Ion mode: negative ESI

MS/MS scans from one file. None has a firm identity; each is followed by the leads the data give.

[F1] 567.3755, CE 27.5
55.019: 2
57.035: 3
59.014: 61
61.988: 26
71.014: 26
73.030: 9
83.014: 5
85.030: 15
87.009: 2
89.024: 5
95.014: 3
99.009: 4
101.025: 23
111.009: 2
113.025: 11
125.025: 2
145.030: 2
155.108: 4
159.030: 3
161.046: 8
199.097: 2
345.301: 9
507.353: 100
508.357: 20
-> Best ion formula, uncertain: C28H55O11-. Estimated probability 0.82.
Annotated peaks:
507.353 = C26H51O9- (C2H4O2 lost)
345.301 = C20H41O4-
161.046 = C6H9O5-
155.108 = C9H15O2-
113.025 = C5H5O3-
101.025 = C4H5O3-
89.024 = C3H5O3-
85.030 = C4H5O2-
83.014 = C4H3O2-
73.030 = C3H5O2-
71.014 = C3H3O2-
59.014 = C2H3O2-

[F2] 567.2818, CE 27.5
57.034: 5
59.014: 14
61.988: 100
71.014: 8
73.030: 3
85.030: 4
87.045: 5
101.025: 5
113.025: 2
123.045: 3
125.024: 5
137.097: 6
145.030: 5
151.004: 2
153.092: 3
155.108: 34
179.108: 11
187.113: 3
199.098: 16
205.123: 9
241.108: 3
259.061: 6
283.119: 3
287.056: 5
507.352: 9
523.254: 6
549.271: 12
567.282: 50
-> The ion is C29H43O11-.

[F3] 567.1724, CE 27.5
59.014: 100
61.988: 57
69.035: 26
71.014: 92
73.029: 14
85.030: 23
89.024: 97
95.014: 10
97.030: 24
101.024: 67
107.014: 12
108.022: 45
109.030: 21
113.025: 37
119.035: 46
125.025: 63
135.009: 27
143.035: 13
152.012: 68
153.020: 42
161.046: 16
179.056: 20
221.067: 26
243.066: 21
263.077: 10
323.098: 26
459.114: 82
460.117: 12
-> Formula candidates: C26H31O14- (94% of fragment height). If C26H31O14-: fragment formulas: 459.114 C19H23O13-, 323.098 C12H19O10-, 263.077 C10H15O8-, 243.066 C14H11O4-, 221.067 C8H13O7-, 179.056 C6H11O6-, 161.046 C6H9O5-, 153.020 C7H5O4-, 143.035 C6H7O4-, 125.025 C6H5O3-, 119.035 C4H7O4-, 113.025 C5H5O3-, 109.030 C6H5O2-, 101.024 C4H5O3-, 97.030 C5H5O2-, 95.014 C5H3O2-, 89.024 C3H5O3-, 85.030 C4H5O2-, 73.029 C3H5O2-, 71.014 C3H3O2-, 69.035 C4H5O-, 59.014 C2H3O2-.

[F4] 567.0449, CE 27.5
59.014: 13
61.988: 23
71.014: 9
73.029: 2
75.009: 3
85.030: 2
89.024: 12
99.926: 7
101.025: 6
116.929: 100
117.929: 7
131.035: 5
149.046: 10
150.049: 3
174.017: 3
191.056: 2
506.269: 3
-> Small ions: 149.046 C5H9O5-, 131.035 C5H7O4-, 101.025 C4H5O3-, 89.024 C3H5O3-, 71.014 C3H3O2-, 59.014 C2H3O2-.

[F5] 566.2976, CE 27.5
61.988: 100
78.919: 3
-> Best ion formula, uncertain: C30H40N5O6-. Estimated probability 0.54.

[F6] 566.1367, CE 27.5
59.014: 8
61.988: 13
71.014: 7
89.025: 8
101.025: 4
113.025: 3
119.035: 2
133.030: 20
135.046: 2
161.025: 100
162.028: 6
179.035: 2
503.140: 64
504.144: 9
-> Small ions: 89.025 C3H5O3-, 71.014 C3H3O2-, 59.014 C2H3O2-.

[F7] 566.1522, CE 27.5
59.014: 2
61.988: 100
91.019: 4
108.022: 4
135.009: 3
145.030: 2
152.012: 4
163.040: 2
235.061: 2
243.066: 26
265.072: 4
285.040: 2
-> Formula candidates: C25H28NO14- (97% of fragment height). If C25H28NO14-: peaks explained: 265.072 C13H13O6-, 243.066 C14H11O4-.

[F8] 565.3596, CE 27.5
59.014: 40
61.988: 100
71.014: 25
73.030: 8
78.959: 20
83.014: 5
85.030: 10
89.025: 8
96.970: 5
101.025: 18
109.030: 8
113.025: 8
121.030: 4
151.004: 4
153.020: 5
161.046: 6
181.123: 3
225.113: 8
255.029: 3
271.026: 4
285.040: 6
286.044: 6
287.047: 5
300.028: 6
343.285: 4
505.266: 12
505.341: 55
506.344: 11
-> Best ion formula, uncertain: C28H53O11-. Estimated probability 0.58.
Annotated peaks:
505.341 = C26H49O9- (C2H4O2 lost)
343.285 = C20H39O4-
225.113 = C12H17O4-
161.046 = C6H9O5-
153.020 = C7H5O4-
121.030 = C7H5O2-
113.025 = C5H5O3-
109.030 = C6H5O2-
101.025 = C4H5O3-
89.025 = C3H5O3-
85.030 = C4H5O2-
83.014 = C4H3O2-
73.030 = C3H5O2-
71.014 = C3H3O2-
59.014 = C2H3O2-

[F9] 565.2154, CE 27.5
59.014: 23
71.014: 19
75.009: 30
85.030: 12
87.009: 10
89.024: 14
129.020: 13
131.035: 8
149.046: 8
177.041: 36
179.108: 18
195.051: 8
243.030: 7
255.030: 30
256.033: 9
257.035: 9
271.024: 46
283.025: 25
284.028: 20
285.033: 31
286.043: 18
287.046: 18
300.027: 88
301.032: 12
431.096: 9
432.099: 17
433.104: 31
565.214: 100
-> Small ions: 149.046 C5H9O5-, 129.020 C5H5O4-, 89.024 C3H5O3-, 87.009 C3H3O3-, 85.030 C4H5O2-, 75.009 C2H3O3-, 71.014 C3H3O2-, 59.014 C2H3O2-.

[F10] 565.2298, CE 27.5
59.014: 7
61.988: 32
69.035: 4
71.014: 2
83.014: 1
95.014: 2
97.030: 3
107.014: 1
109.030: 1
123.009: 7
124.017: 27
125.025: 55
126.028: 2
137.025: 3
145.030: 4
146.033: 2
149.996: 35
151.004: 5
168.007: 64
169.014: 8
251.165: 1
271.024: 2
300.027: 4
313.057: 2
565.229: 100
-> Small ions: 125.025 C6H5O3-, 69.035 C4H5O-, 59.014 C2H3O2-. Formula candidates: C29H33N4O8- (98% of fragment height). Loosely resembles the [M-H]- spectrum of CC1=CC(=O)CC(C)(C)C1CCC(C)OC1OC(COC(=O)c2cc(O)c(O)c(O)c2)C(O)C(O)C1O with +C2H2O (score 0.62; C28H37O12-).

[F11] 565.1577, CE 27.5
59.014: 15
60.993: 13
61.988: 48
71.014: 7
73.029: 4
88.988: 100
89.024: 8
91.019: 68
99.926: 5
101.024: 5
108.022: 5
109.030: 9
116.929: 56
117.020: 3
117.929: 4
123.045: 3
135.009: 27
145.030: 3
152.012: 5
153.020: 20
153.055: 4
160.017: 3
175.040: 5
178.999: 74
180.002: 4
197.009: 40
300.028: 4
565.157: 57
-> Small ions: 109.030 C6H5O2-, 89.024 C3H5O3-, 71.014 C3H3O2-, 59.014 C2H3O2-.

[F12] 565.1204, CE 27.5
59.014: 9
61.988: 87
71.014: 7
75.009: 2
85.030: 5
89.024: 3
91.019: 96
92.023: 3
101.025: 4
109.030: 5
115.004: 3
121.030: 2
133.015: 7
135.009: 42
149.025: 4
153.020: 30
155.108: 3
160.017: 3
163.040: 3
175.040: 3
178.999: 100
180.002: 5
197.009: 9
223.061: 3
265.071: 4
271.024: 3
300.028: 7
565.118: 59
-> Small ions: 109.030 C6H5O2-, 85.030 C4H5O2-, 71.014 C3H3O2-, 59.014 C2H3O2-.

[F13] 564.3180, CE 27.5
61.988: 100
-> Best ion formula, uncertain: C30H46NO9-. Estimated probability 0.81.

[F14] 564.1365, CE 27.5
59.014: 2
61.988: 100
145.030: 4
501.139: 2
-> Formula candidates: C25H26NO14- (100% of fragment height).

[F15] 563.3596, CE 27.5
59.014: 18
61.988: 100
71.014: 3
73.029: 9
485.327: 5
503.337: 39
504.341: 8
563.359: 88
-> The ion is C32H51O8-.

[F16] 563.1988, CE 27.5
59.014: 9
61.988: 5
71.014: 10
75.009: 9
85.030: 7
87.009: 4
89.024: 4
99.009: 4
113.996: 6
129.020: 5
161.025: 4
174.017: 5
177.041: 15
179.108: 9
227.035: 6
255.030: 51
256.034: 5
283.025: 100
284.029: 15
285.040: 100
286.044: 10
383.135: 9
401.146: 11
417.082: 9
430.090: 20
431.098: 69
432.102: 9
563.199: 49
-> Mass differences fit C6H10O5 to 401.146. Small ions: 85.030 C4H5O2-, 75.009 C2H3O3-, 71.014 C3H3O2-, 59.014 C2H3O2-. Formula candidates: C25H31N4O11- (96% of fragment height).

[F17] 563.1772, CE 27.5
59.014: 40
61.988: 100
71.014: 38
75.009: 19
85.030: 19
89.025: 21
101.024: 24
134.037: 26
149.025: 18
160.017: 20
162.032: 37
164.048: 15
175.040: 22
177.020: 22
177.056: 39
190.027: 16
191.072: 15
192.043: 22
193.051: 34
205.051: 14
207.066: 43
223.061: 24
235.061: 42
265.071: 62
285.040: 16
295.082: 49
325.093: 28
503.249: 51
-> Best ion formula, uncertain: C27H31O13-. Estimated probability 0.74.
Annotated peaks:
325.093 = C15H17O8-
295.082 = C14H15O7-
285.040 = C15H9O6-
265.071 = C13H13O6-
235.061 = C12H11O5-
223.061 = C11H11O5-
207.066 = C11H11O4-
205.051 = C11H9O4-
193.051 = C10H9O4-
192.043 = C10H8O4-•
191.072 = C11H11O3-
190.027 = C10H6O4-•
177.056 = C10H9O3-
177.020 = C9H5O4-
175.040 = C10H7O3-
164.048 = C9H8O3-•
162.032 = C9H6O3-•
149.025 = C8H5O3-
134.037 = C8H6O2-•
101.024 = C4H5O3-
89.025 = C3H5O3-
85.030 = C4H5O2-
75.009 = C2H3O3-
71.014 = C3H3O2-
59.014 = C2H3O2-

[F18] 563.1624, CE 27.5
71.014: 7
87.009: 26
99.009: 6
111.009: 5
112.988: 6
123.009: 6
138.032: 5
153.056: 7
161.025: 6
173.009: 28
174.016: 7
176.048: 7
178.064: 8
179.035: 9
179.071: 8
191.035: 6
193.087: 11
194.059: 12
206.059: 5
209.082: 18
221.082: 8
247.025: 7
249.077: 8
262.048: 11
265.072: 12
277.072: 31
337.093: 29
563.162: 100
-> Best ion formula, uncertain: C23H31O16-. Estimated probability 0.83.
Annotated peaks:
563.162 = C23H31O16- precursor
337.093 = C16H17O8-
277.072 = C14H13O6-
265.072 = C13H13O6-
262.048 = C13H10O6-•
249.077 = C13H13O5-
247.025 = C12H7O6-
221.082 = C12H13O4-
209.082 = C11H13O4-
206.059 = C11H10O4-•
194.059 = C10H10O4-•
193.087 = C11H13O3-
191.035 = C10H7O4-
179.071 = C10H11O3-
179.035 = C9H7O4-
178.064 = C10H10O3-•
176.048 = C10H8O3-•
174.016 = C6H6O6-•
173.009 = C6H5O6-
161.025 = C9H5O3-
153.056 = C8H9O3-
138.032 = C7H6O3-•
112.988 = C4HO4-
111.009 = C5H3O3-
99.009 = C4H3O3-
87.009 = C3H3O3-
71.014 = C3H3O2-

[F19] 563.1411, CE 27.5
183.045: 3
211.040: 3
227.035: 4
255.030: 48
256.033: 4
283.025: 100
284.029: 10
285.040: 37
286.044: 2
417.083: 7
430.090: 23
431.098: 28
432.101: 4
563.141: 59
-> Tentatively CC1OC(Oc2c(-c3ccc(O)cc3)oc3cc(OC4OCC(O)C(O)C4O)cc(O)c3c2=O)C(O)C(O)C1O or a related isomer (C26H28O14, [M-H]-). Likely class: Flavonoids. Estimated probability 0.52.
Annotated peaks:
563.141 = C26H27O14- precursor
431.098 = C21H19O10- (C5H8O4 lost)
430.090 = C21H18O10-•
417.083 = C20H17O10- (C6H10O4 lost)
285.040 = C15H9O6-
Structure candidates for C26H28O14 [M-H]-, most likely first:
20% Kaenpferol 3-xyloside 7-rhamnoside, CC1OC(Oc2cc(O)c3c(=O)c(OC4OCC(O)C(O)C4O)c(-c4ccc(O)cc4)oc3c2)C(O)C(O)C1O
17% Kaempferol 3-arabinofuranoside-7-rhamnoside, CC1OC(Oc2cc(O)c3c(=O)c(OC4OC(CO)C(O)C4O)c(-c4ccc(O)cc4)oc3c2)C(O)C(O)C1O
7% kaempferol 3-O-apiofuranosyl-7-O-rhamnopyranoside, CC1OC(Oc2cc(O)c3c(=O)c(OC4OCC(O)(CO)C4O)c(-c4ccc(O)cc4)oc3c2)C(O)C(O)C1O
6% CC1OC(Oc2c(-c3ccc(O)cc3)oc3cc(OC4OCC(O)C(O)C4O)cc(O)c3c2=O)C(O)C(O)C1O
3% CC(O)C1OC(Oc2cc(O)c3c(=O)c(OC4OC(CO)C(O)C4O)c(-c4ccc(O)cc4)oc3c2)C(O)C1O
47% other
